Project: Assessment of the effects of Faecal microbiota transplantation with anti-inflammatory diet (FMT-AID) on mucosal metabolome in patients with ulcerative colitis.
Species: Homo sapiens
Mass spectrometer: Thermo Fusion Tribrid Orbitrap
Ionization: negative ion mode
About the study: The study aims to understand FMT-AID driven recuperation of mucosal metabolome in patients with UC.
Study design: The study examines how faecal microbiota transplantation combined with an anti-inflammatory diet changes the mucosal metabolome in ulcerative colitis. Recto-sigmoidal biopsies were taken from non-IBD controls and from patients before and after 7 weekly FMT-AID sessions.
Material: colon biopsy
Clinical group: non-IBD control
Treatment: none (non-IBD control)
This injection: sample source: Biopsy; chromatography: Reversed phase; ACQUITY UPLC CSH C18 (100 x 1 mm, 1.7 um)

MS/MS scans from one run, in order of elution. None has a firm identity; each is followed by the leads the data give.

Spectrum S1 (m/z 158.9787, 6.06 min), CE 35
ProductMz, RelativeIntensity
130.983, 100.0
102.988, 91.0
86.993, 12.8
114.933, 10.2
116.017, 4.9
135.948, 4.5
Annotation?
Reads as magnesium adduct ion (MgC3H3O6-). (p = 0.86)

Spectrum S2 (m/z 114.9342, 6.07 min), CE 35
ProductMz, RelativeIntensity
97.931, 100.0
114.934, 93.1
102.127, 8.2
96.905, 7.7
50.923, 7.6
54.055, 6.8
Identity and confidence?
Reads as inorganic or metal-containing ion. (p = 0.65)

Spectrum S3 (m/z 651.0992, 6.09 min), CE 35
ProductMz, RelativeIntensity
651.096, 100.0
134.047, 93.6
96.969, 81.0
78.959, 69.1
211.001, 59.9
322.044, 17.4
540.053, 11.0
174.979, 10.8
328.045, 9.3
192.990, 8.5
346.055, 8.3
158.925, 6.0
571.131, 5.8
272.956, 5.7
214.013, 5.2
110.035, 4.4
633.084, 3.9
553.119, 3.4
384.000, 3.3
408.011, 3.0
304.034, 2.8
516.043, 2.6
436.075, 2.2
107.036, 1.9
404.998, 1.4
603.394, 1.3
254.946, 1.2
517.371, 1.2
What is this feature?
Ion C19H25N8O14P2-, likely [M-H]- of C19H26N8O14P2; structure open. Class: Pyrimidine nucleotides. (p = 0.99).
Fragment ions: 78.959 O3P-; 96.969 H2O4P-; 110.035 C4H4N3O-; 134.047 C5H4N5-; 174.979 C5H4O5P-; 633.084 C19H23N8O13P2- (H2O lost); 651.096 precursor
Chance of each structure for C19H26N8O14P2 [M-H]-: 0.17 Nc1ccn(C2OC(COP(=O)(O)OC3C(CO)OC(n4cnc5c(N)ncnc54)C3O)C(OP(=O)(O)O)C2O)c(=O)n1; 0.06 Nc1ccn(C2OC(COP(=O)(O)OC3C(COP(=O)(O)O)OC(n4cnc5c(N)ncnc54)C3O)C(O)C2O)c(=O)n1; 0.05 Nc1ccn(C2OC(CO)C(OP(=O)(O)OCC3OC(n4cnc5c(N)ncnc54)C(O)C3OP(=O)(O)O)C2O)c(=O)n1 (in silico); 0.04 Nc1ccn(C2OC(COP(=O)(O)OC3C(CO)OC(n4cnc5c(N)ncnc54)C3OP(=O)(O)O)C(O)C2O)c(=O)n1; 0.68 something else

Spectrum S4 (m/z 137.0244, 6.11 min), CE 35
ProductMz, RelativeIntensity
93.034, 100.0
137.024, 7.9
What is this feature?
Ion C7H5O3-, likely [M-H]- of C7H6O3; structure open. This scan alone may not settle the call. (p = 0.91).
Fragment ions: 93.034 C6H5O- (CO2 lost); 137.024 precursor
Chance of each structure for C7H6O3 [M-H]-: 0.37 Salicylic acid, O=C(O)c1ccccc1O; 0.09 4-Hydroxybenzoic acid, O=C(O)c1ccc(O)cc1; 0.03 3-(furan-3-yl)prop-2-enoic acid, O=C(O)C=Cc1ccoc1; 0.51 something else

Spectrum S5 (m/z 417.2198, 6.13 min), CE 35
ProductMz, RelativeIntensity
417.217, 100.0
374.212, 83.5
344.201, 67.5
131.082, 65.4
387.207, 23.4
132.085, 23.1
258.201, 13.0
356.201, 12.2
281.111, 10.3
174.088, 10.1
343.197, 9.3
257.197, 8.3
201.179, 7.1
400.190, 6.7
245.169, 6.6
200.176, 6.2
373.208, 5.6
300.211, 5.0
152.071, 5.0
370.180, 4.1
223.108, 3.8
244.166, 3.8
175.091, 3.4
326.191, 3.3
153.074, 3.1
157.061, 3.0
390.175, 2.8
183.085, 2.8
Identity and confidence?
Ion formula C17H30N5O7-; adduct and structure open. What was isolated is the M+1 isotope of that ion.

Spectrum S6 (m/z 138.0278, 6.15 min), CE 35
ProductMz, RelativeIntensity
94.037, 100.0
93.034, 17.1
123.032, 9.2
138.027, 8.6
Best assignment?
Ion formula C7H5O3-; adduct and structure open. What was isolated is the M+1 isotope of that ion. The spectrum may be mixed.

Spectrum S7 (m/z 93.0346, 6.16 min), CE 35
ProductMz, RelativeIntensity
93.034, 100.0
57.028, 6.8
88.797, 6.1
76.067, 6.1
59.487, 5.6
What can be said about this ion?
Ion formula probably C6H5O-. May be an in-source fragment.

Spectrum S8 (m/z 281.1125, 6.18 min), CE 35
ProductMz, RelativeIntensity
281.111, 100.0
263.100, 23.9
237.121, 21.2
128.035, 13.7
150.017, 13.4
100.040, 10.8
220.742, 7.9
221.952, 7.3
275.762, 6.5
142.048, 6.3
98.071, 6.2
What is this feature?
[M+Na-2H]- of C11H20N2O5; a weak lead is gamma-Glutamylleucine, CC(C)CC(NC(=O)CCC(N)C(=O)O)C(=O)O or something close to it. This ion alone may not settle the call. (p = 0.54).
Fragment ions: 100.040 C4H6NO2-; 128.035 C5H6NO3-; 142.048 C4H9NNaO3-; 150.017 C5H5NNaO3-; 237.121 C10H18N2NaO3- (CO2 lost); 263.100 C11H16N2NaO4- (H2O lost); 281.111 precursor

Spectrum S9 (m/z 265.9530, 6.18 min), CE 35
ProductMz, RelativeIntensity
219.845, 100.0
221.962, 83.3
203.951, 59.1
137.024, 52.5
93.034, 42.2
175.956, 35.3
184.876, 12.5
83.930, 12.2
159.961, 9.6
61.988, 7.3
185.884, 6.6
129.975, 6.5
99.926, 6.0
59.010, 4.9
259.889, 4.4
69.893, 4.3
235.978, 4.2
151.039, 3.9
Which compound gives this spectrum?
Reads as inorganic or metal-containing ion. (p = 0.80)

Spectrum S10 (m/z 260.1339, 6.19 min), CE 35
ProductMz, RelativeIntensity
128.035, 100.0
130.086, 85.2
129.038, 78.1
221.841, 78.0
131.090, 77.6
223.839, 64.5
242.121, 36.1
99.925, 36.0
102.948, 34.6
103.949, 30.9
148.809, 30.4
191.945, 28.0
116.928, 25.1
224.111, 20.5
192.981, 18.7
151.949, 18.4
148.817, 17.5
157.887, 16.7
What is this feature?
Ion formula C11H19N2O5-; adduct and structure open. What was isolated is the M+1 isotope of that ion.

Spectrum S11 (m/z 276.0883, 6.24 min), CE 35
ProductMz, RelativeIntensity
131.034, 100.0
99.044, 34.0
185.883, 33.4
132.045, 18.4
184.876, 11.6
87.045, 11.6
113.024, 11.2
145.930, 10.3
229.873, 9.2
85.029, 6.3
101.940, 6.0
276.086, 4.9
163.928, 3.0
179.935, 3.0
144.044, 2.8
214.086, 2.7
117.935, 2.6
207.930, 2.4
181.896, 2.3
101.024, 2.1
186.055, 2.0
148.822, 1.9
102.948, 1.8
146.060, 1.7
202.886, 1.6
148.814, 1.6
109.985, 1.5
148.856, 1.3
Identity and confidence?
Ion formula probably C14H14NO5-. (p = 0.67).
Fragment ions: 85.029 C4H5O2-; 87.045 C4H7O2-; 99.044 C5H7O2-; 113.024 C5H5O3-; 131.034 C5H7O4-; 132.045 C8H6NO-; 276.086 precursor

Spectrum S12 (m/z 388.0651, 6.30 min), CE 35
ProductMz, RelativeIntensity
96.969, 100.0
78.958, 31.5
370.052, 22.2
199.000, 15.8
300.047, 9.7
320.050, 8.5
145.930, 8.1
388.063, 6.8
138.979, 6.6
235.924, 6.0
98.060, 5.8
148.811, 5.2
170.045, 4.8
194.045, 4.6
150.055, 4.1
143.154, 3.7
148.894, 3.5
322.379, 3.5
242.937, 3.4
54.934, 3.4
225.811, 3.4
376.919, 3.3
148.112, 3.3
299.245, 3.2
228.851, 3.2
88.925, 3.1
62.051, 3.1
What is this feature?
Tentatively 5-N-Acetyl-9-O-phospho-neuraminic acid, CC(=O)NC1C(O)CC(O)(C(=O)O)OC1C(O)C(O)COP(=O)(O)O (C11H20NO12P, [M-H]-). (p = 0.67).
Fragment ions: 78.958 O3P-; 96.969 H2O4P-; 98.060 C5H8NO-; 138.979 C2H4O5P-; 150.055 C8H8NO2-; 170.045 C7H8NO4-; 194.045 C9H8NO4-; 199.000 C4H8O7P-; 300.047 C8H15NO9P- (C3H4O3 lost); 370.052 C11H17NO11P- (H2O lost); 388.063 precursor
Chance of each structure for C11H20NO12P [M-H]-: 0.67 5-N-Acetyl-9-O-phospho-neuraminic acid, CC(=O)NC1C(O)CC(O)(C(=O)O)OC1C(O)C(O)COP(=O)(O)O; 0.14 CC(=O)NC(C(O)CC(=O)C(=O)O)C(O)C(O)C(O)COP(=O)(O)O; 0.19 something else

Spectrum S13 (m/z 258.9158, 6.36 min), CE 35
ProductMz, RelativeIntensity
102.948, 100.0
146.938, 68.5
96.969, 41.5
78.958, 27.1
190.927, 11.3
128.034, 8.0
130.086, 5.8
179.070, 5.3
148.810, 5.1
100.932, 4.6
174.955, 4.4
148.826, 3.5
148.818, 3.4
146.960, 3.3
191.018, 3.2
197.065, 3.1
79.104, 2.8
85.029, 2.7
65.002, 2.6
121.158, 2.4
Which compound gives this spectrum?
Reads as inorganic or metal-containing ion. (p = 0.80) The spectrum may be mixed.

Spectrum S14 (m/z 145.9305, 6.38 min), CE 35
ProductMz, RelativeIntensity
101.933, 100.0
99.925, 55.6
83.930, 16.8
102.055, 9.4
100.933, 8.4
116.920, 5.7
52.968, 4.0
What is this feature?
Reads as inorganic or metal-containing ion. (p = 0.80)

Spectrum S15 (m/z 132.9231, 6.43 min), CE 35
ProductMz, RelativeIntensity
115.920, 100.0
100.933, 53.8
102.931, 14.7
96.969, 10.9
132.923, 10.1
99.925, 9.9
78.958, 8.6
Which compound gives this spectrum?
Reads as inorganic or metal-containing ion. (p = 0.80)
